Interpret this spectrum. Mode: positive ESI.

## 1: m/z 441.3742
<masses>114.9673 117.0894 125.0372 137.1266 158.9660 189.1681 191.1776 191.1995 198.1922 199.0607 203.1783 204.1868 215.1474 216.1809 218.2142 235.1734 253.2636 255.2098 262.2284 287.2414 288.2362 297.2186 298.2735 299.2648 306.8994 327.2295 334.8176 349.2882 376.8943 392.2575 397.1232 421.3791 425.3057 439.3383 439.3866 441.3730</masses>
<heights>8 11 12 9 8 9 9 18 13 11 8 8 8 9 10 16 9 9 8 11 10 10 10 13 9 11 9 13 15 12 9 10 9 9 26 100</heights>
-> Best ion formula, uncertain: C30H49O2+. This scan alone may not settle the call. Some main peaks are unassigned, so the spectrum may be mixed. Retention time: 8.4 min.

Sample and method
Source: Homo sapiens
Mass spectrometer: maXis
Run details: material: skin swab; method: C18 reverse phase, ESI positive, maXis; extract: ethanol-water (1:1); clinical group: psoriasis
Title: Metabolites of psoriasis vs healthy skin Pilot study
Accession: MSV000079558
